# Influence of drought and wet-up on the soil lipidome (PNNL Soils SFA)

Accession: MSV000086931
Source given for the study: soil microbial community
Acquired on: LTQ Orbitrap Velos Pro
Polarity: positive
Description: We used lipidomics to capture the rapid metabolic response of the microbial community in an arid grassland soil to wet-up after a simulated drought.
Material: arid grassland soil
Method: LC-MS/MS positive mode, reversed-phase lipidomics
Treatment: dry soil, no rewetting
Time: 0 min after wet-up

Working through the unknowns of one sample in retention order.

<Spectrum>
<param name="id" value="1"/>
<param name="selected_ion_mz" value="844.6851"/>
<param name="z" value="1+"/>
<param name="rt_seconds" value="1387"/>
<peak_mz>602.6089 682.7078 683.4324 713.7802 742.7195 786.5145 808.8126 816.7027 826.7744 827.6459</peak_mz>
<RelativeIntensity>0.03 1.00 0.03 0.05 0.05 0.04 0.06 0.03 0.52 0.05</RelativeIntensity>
<ion>"" "C44H92NO3+" "" "" "" "" "" "" "" ""</ion>
</Spectrum>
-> Probably HexCer 42:1;O4, C48H93NO10, as [M+H]+. A better scan would help confirm this. Confidence 0.78.

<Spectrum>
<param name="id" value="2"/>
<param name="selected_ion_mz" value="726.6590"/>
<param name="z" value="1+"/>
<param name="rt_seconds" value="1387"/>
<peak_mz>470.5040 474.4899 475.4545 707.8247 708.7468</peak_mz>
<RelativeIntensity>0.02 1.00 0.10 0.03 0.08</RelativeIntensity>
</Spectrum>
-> Ion formula C44H88NO6+; adduct and structure open. A better scan would help confirm this.

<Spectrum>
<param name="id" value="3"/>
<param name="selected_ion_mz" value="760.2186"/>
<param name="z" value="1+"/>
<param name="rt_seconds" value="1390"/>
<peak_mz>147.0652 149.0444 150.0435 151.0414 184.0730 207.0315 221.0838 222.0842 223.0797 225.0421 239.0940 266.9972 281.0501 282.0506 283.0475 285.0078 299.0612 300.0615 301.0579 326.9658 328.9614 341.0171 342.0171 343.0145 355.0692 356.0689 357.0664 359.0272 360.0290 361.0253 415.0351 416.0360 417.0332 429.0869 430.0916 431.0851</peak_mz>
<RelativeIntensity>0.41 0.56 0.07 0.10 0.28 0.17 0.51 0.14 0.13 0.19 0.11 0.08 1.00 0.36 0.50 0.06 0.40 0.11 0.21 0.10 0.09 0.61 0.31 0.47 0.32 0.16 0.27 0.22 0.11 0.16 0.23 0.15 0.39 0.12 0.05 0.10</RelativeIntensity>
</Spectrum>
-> Low-mass fragments fit 149.0444 C5H9O5+, 147.0652 C6H11O4+. No formula scored well. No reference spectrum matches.

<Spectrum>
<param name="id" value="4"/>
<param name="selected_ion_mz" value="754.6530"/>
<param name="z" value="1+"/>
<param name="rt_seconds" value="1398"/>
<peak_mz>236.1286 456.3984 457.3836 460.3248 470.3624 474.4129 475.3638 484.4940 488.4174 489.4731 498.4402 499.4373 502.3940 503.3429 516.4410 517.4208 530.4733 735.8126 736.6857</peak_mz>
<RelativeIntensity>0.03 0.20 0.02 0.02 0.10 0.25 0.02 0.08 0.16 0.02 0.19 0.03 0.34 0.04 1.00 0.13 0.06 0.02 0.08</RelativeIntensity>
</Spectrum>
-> Ion formula C45H88NO7+; adduct and structure open. A better scan would help confirm this.

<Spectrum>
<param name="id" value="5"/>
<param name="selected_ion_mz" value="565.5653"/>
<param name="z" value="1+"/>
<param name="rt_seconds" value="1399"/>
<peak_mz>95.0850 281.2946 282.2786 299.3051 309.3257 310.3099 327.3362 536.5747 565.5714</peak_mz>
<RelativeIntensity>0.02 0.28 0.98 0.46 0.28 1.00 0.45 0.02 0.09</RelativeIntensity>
<ion>"" "C18H37N2+" "C18H36NO+" "C18H39N2O+" "C20H41N2+" "C20H40NO+" "C20H43N2O+" "" "C36H73N2O2+ (precursor)"</ion>
</Spectrum>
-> Likely N-[2-(hexadecanoylamino)ethyl]octadecanamide, CCCCCCCCCCCCCCCCCC(=O)NCCNC(=O)CCCCCCCCCCCCCCC or a close isomer (C36H72N2O2, [M+H]+). Confidence 0.73.
Chance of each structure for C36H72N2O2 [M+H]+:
- N-[2-(hexadecanoylamino)ethyl]octadecanamide, CCCCCCCCCCCCCCCCCC(=O)NCCNC(=O)CCCCCCCCCCCCCCC 0.73
- something else 0.27

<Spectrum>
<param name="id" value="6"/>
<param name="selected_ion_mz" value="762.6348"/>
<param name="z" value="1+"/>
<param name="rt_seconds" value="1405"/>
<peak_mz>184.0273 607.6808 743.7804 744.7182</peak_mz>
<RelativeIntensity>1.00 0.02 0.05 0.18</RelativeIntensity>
<ion>"C8H9O3P+•" "" "" ""</ion>
</Spectrum>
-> Best ion formula, uncertain: C43H89NO7P+. A better scan would help confirm this. Confidence 0.70.

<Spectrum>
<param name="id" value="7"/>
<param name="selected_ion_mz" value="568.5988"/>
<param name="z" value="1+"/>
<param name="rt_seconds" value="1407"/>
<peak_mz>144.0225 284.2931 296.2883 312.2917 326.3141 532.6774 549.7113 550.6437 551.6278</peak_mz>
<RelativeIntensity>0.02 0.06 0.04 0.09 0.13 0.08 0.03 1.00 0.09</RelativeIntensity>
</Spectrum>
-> Reads as inorganic or metal-containing ion. A better scan would help confirm this. Confidence 0.78.

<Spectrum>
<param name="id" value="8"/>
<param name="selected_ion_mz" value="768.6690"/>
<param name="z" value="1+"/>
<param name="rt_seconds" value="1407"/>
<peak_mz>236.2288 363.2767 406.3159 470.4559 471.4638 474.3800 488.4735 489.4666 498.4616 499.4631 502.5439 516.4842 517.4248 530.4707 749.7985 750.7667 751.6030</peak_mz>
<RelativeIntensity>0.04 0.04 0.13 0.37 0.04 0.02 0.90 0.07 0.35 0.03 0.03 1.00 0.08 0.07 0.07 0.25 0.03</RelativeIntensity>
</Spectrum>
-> Ion formula C46H90NO7+; adduct and structure open. A better scan would help confirm this.

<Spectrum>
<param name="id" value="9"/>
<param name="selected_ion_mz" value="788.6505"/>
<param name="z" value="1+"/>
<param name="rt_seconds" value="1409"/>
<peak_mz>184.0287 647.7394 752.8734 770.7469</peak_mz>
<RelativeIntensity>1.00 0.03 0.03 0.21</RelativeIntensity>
<ion>"C8H9O3P+•" "" "" ""</ion>
</Spectrum>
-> Best ion formula, uncertain: C45H91NO7P+. A better scan would help confirm this. Confidence 0.70.

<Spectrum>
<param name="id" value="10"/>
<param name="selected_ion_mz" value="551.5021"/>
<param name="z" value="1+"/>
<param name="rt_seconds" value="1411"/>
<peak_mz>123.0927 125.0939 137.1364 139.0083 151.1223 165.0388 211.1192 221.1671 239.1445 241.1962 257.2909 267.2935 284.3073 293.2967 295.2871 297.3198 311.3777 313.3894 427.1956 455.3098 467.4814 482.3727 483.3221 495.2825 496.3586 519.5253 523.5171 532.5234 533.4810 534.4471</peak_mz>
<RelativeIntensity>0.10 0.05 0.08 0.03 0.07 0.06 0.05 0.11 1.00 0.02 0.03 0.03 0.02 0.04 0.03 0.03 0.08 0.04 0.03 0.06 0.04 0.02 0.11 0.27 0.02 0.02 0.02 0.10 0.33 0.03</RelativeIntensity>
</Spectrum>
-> Ion formula C35H67O4+; adduct and structure open. A better scan would help confirm this.

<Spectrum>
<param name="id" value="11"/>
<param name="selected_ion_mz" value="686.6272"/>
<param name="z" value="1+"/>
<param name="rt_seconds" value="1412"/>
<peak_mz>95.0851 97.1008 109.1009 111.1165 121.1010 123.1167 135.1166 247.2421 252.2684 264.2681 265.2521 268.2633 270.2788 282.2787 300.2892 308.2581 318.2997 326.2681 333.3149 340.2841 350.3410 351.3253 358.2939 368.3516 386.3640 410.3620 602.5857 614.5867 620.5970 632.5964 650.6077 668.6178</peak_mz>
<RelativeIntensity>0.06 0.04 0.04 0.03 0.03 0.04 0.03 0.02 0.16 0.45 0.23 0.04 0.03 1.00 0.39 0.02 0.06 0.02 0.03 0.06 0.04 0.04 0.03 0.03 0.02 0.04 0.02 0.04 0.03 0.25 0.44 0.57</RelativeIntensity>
<ion>"C7H11+" "" "C8H13+" "" "" "" "" "" "C17H34N+" "C18H34N+" "C18H33O+" "C17H34NO+" "" "C18H36NO+" "C18H38NO2+" "" "C18H40NO3+" "" "" "C20H38NO3+" "C23H44NO+" "C23H43O2+" "" "" "" "" "" "C41H76NO2+" "" "C41H78NO3+" "C41H80NO4+" "C41H82NO5+"</ion>
</Spectrum>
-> A weak lead: Cer 41:0;O5, C41H83NO6, [M+H]+. Confidence 0.78.

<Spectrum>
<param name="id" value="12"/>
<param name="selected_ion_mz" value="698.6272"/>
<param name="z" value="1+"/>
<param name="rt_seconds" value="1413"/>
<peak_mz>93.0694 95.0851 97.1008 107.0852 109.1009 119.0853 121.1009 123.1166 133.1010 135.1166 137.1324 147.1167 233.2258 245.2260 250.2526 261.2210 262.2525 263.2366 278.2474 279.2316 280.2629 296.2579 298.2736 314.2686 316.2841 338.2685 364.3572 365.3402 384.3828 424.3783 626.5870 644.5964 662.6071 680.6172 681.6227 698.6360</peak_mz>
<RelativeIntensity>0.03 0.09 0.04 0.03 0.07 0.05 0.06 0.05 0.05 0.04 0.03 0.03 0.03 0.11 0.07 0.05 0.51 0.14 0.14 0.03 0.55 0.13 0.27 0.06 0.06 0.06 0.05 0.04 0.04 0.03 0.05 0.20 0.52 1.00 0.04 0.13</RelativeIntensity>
<ion>"" "C7H11+" "C7H13+" "" "C8H13+" "C9H11+" "C9H13+" "C9H15+" "C10H13+" "C10H15+" "" "" "" "C18H29+" "C17H32N+" "C18H29O+" "C18H32N+" "C18H31O+" "C18H32NO+" "" "C18H34NO+" "C18H34NO2+" "C18H36NO2+" "C18H36NO3+" "C18H38NO3+" "C20H36NO3+" "C24H46NO+" "C24H45O2+" "C24H50NO2+" "" "C42H76NO2+" "C42H78NO3+" "C42H80NO4+" "C42H82NO5+" "" ""</ion>
</Spectrum>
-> Likely formula C42H83NO6 ([M+H]+, ion C42H84NO6+). Class: Sphingolipids. Confidence 0.99.

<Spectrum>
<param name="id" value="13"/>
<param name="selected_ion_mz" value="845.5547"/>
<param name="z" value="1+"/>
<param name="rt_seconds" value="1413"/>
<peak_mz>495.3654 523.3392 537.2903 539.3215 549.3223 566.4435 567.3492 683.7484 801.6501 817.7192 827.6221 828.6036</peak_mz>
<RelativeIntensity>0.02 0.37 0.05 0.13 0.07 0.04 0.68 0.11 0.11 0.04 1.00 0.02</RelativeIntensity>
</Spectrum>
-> Best ion formula, uncertain: C53H73N4O5+. A better scan would help confirm this.

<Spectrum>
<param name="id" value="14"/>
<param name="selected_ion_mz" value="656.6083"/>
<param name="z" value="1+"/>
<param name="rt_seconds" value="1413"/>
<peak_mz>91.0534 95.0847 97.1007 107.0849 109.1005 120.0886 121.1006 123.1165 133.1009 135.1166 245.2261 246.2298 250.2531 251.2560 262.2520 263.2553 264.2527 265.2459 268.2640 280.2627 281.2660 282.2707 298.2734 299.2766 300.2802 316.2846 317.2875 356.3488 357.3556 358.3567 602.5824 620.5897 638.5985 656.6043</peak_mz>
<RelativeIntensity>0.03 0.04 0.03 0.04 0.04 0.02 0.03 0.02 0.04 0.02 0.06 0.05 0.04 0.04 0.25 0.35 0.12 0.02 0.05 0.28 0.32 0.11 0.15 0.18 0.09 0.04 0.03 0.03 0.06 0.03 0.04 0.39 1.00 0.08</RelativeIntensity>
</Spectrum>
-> Best ion formula, uncertain: C40H80NO5+. The selected precursor is its M+2 isotope peak.

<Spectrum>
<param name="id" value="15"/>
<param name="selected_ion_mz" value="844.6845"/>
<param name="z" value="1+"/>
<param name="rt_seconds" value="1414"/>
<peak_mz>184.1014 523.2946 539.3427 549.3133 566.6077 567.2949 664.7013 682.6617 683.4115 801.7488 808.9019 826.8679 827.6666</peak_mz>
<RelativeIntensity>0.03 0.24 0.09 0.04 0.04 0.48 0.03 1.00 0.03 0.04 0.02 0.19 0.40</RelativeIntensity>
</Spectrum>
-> Ion formula C48H94NO10+; adduct and structure open. A better scan would help confirm this.

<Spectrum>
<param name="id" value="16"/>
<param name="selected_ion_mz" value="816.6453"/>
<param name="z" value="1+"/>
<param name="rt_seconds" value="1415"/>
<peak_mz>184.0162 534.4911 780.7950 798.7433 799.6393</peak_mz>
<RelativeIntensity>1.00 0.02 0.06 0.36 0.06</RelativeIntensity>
<ion>"C7H7NO3P+" "" "" "" ""</ion>
</Spectrum>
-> Best ion formula, uncertain: C46H91NO8P+. Confidence 0.68.
